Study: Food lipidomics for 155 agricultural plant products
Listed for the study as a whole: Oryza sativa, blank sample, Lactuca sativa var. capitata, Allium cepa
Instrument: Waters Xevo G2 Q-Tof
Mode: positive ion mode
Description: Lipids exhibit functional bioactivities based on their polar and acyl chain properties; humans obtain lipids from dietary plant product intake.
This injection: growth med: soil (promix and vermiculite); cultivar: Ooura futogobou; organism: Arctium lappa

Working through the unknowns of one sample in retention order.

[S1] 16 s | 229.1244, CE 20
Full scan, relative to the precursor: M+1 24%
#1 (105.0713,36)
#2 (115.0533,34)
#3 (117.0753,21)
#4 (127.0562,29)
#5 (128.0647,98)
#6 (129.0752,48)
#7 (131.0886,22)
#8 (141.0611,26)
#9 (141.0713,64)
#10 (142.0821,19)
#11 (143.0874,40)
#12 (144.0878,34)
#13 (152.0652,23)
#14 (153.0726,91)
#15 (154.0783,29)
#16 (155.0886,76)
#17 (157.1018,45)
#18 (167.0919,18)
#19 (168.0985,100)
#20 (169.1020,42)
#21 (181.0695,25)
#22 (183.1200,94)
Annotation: Neutral losses: CH2O2 to 183.1200. By mass alone: 157.1018 C12H13+. Formula: undetermined. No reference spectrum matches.

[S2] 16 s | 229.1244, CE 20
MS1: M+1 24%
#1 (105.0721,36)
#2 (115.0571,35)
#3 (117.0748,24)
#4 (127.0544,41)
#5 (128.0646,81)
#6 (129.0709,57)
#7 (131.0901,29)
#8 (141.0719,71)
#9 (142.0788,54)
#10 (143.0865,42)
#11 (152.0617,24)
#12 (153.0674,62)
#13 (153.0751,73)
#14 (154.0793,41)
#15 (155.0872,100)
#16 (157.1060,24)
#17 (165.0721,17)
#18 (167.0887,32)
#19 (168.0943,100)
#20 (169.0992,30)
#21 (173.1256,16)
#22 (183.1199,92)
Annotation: Neutral losses: CH2O2 to 183.1199. By mass alone: 143.0865 C11H11+, 129.0709 C10H9+, 127.0544 C10H7+. Formula: undetermined. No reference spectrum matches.

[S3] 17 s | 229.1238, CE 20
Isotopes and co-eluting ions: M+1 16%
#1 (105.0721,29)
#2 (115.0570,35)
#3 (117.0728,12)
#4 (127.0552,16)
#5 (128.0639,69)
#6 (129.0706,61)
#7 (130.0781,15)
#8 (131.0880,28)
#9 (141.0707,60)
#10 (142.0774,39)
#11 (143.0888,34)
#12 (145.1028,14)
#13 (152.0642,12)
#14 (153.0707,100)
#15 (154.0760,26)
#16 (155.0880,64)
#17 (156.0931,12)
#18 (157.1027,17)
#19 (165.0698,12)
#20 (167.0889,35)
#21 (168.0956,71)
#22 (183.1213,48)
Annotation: By mass alone: 141.0707 C11H9+, 129.0706 C10H9+, 127.0552 C10H7+. Formula: undetermined. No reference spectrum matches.

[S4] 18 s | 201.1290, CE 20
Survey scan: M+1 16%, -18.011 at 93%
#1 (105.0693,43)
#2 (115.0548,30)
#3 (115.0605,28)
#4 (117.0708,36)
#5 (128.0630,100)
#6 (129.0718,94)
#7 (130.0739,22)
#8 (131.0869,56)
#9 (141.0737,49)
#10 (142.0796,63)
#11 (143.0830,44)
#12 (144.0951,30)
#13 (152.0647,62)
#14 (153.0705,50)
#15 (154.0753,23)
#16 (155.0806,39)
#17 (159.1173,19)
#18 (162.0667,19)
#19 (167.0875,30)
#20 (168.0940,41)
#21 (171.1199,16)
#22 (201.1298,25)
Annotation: Neutral losses: CH2O to 171.1199. By mass alone: 159.1173 C12H15+, 117.0708 C9H9+, 115.0548 C9H7+. Formula: undetermined. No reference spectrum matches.

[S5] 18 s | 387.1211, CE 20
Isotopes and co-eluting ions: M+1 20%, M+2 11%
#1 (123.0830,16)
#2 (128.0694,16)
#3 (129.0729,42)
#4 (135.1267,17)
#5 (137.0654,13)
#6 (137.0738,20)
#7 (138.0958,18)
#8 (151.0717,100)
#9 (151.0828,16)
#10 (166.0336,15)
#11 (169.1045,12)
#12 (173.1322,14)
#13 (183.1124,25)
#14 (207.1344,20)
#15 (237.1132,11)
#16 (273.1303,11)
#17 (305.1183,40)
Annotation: By mass alone: 173.1322 C13H17+. Ranked ion formulas (unconfirmed): C16H23N2O7S+ (score 0.29, explains 70%). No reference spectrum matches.

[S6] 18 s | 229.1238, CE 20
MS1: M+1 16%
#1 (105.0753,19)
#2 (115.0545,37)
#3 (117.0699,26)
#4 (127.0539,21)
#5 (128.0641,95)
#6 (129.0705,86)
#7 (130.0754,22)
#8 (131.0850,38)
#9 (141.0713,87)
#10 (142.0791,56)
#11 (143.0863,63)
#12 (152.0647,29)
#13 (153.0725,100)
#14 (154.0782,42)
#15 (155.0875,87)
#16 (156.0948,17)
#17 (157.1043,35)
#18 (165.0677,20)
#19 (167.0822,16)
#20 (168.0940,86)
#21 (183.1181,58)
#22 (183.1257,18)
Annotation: Neutral losses: CH2O2 to 183.1181. By mass alone: 143.0863 C11H11+, 129.0705 C10H9+, 127.0539 C10H7+, 117.0699 C9H9+, 115.0545 C9H7+. Formula: undetermined. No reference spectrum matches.

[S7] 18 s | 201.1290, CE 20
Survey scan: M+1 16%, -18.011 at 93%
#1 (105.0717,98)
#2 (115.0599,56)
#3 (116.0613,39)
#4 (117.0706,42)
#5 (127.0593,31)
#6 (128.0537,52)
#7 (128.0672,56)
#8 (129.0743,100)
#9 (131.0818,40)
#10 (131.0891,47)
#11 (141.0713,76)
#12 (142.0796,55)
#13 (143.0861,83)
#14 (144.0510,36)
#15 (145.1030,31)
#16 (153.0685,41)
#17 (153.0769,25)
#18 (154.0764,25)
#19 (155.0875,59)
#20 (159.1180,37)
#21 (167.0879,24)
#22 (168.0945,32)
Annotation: Neutral losses: C2H2O to 159.1180, C2H6O to 155.0875. By mass alone: 159.1180 C12H15+, 143.0861 C11H11+, 117.0706 C9H9+. Formula: undetermined. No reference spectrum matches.

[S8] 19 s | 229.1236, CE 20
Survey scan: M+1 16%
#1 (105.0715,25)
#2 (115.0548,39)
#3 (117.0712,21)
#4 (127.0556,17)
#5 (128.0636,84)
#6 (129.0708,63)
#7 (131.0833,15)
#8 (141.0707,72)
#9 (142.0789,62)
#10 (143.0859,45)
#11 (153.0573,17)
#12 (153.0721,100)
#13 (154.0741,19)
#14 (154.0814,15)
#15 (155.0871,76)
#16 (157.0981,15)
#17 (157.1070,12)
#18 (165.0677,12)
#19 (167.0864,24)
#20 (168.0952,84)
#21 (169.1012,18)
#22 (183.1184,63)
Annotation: Ion formula probably C15H17O2+. This scan alone may not settle the call. Some main peaks are unassigned, so the spectrum may be mixed.

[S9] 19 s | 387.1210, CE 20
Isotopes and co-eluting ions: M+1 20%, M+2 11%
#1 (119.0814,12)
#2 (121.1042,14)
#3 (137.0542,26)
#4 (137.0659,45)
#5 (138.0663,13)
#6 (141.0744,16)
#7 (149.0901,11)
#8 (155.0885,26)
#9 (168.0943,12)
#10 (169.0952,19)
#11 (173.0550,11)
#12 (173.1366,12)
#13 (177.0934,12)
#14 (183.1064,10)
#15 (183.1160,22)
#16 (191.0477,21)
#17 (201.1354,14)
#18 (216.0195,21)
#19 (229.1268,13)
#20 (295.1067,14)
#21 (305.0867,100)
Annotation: By mass alone: 173.0550 C6H9N2O4+, 119.0814 C4H11N2O2+. Formula: undetermined. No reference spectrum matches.

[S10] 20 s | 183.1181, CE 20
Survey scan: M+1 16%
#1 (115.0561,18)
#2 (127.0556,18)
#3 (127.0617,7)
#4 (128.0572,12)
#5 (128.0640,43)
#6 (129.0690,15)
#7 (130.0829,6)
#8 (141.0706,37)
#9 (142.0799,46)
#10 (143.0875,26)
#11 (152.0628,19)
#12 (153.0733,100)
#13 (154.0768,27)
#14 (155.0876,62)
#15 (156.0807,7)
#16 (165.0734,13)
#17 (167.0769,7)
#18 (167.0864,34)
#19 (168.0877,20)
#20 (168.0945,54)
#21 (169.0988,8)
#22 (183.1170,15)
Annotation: Neutral losses: C2H4 to 155.0876, C3H6 to 141.0706, C4H8 to 127.0556, C5H8 to 115.0561. By mass alone: 141.0706 C11H9+. Formula: undetermined. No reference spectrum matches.

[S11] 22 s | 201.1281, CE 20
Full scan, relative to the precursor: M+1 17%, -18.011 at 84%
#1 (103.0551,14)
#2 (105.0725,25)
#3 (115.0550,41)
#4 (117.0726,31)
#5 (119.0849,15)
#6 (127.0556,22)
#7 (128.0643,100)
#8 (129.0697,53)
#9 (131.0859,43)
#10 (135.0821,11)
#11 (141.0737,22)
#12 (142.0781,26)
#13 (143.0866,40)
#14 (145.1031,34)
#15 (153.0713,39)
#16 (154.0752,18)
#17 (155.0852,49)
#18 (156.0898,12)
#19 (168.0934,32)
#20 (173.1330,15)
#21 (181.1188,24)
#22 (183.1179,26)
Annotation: Ion formula probably C14H17O+.

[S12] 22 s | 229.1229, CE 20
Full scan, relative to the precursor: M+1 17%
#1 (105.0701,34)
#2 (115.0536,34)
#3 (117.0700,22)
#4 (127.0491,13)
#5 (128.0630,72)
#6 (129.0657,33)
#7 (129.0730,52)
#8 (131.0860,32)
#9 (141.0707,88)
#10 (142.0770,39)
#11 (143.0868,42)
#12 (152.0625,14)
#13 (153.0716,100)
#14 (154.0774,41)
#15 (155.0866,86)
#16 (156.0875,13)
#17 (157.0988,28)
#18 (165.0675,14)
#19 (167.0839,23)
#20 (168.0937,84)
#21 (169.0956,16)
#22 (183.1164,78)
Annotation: The ion is C15H17O2+. Likely class: Prenol lipids.
Fragment ions: 105.0701 C8H9+; 115.0536 C9H7+; 117.0700 C9H9+; 128.0630 C10H8+•; 131.0860 C10H11+ (C5H6O2 lost); 141.0707 C11H9+ (C4H8O2 lost); 152.0625 C12H8+•; 155.0866 C12H11+ (C3H6O2 lost); 168.0937 C13H12+•; 183.1164 C14H15+ (CH2O2 lost)

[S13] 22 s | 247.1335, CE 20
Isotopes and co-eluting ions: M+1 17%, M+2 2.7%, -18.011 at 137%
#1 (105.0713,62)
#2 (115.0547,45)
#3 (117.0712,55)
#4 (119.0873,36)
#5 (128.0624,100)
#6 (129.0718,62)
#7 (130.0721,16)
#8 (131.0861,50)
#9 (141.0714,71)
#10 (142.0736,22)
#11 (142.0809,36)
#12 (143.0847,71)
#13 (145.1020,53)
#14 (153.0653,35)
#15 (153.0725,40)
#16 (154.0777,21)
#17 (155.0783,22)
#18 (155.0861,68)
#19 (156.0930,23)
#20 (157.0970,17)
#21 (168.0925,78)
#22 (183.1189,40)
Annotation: The ion is C15H19O3+.

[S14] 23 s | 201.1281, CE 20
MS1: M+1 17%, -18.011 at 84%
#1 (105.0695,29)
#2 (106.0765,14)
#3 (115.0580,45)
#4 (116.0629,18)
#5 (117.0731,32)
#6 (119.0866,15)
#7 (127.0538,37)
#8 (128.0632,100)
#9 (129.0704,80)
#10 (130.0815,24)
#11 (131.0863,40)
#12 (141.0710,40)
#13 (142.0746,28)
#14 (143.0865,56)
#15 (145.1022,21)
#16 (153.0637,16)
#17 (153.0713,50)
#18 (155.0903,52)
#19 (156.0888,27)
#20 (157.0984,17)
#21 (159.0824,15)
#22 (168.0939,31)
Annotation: The ion is C14H17O+. This scan alone may not settle the call.
Fragment ions: 105.0695 C8H9+ (C6H8O lost); 119.0866 C9H11+ (C5H6O lost); 127.0538 C10H7+ (C4H10O lost); 128.0632 C10H8+•; 129.0704 C10H9+ (C4H8O lost); 131.0863 C10H11+ (C4H6O lost); 143.0865 C11H11+ (C3H6O lost); 145.1022 C11H13+ (C3H4O lost); 168.0939 C13H12+•

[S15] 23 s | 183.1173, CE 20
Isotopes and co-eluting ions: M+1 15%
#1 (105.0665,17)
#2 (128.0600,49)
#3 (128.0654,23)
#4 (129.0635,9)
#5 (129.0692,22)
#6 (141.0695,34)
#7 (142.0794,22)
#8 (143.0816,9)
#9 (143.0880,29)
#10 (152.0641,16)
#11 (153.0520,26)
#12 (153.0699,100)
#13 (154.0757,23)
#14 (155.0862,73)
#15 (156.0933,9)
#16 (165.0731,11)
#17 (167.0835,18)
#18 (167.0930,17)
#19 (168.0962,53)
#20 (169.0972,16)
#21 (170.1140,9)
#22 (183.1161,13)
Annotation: The ion is C14H15+. Possibly formed in the source. Some main peaks are unassigned, so the spectrum may be mixed.

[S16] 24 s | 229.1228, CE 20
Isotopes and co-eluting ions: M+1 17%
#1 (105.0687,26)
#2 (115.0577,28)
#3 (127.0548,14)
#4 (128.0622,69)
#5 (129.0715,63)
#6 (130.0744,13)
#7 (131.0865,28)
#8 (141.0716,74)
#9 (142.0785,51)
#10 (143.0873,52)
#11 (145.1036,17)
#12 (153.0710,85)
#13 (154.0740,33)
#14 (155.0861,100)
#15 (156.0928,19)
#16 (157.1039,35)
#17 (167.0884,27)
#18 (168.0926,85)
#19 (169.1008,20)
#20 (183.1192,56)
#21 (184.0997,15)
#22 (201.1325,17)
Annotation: Ion formula probably C15H17O2+. This scan alone may not settle the call.
Fragment ions: 127.0548 C10H7+; 128.0622 C10H8+•; 131.0865 C10H11+ (C5H6O2 lost); 142.0785 C11H10+•; 153.0710 C12H9+ (C3H8O2 lost); 155.0861 C12H11+ (C3H6O2 lost); 156.0928 C12H12+•; 168.0926 C13H12+•; 169.1008 C13H13+ (C2H4O2 lost)

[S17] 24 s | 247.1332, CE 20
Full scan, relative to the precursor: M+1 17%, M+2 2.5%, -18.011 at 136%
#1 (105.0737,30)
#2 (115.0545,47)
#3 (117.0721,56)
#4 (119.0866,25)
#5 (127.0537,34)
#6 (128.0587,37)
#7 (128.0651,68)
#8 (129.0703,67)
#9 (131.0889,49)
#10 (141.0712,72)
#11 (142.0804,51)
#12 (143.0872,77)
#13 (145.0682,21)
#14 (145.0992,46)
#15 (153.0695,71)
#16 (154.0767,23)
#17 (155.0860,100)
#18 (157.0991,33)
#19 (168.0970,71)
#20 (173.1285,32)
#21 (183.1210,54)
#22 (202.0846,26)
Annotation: The ion is C15H19O3+. This scan alone may not settle the call. Some main peaks are unassigned, so the spectrum may be mixed.

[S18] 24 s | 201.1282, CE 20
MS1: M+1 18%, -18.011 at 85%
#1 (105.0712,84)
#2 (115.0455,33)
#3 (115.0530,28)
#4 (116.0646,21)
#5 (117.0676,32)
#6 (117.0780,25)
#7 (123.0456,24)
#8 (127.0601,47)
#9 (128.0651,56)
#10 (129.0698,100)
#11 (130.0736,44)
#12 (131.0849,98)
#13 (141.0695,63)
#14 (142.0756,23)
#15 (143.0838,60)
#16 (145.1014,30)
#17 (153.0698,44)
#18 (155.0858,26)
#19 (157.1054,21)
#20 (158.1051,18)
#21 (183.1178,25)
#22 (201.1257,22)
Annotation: The ion is C14H17O+. This scan alone may not settle the call. Some main peaks are unassigned, so the spectrum may be mixed.

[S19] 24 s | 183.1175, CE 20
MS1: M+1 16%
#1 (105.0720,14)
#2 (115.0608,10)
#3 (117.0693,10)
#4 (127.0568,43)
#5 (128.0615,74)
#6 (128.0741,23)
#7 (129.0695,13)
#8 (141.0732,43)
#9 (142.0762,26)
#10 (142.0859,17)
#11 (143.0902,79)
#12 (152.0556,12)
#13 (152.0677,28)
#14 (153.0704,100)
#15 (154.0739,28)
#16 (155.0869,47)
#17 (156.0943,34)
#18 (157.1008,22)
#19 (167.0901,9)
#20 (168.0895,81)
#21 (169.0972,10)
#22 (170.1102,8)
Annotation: The ion is C14H15+. Possibly formed in the source. Some main peaks are unassigned, so the spectrum may be mixed.

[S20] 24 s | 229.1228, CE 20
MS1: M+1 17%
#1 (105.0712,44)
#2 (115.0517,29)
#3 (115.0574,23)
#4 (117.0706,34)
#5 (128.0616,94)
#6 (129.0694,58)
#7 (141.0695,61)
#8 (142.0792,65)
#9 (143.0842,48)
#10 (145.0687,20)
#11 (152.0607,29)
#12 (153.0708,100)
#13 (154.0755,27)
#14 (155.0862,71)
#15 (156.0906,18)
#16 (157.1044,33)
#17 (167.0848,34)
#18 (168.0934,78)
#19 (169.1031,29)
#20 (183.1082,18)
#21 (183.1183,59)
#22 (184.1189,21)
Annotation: The ion is C15H17O2+. This scan alone may not settle the call.

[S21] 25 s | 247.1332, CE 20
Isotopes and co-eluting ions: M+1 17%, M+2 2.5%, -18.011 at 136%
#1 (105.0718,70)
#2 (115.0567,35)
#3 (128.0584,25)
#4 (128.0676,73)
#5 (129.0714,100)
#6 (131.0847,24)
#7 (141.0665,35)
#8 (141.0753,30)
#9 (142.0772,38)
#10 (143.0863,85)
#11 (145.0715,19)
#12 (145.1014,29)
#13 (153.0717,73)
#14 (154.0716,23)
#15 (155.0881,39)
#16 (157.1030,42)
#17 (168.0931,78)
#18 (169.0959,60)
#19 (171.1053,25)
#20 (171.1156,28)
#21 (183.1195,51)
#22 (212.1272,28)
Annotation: The ion is C15H19O3+. This scan alone may not settle the call. Some main peaks are unassigned, so the spectrum may be mixed.

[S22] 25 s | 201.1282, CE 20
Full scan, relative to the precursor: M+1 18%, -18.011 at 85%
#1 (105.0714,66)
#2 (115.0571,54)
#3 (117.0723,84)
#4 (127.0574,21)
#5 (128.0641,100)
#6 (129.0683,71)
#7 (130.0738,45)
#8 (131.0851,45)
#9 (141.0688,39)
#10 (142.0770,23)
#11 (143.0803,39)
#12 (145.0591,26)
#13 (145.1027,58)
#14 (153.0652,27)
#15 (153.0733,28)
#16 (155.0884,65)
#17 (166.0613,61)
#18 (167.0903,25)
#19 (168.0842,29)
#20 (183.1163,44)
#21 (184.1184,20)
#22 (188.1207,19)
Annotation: The ion is C14H17O+. This scan alone may not settle the call. Some main peaks are unassigned, so the spectrum may be mixed.
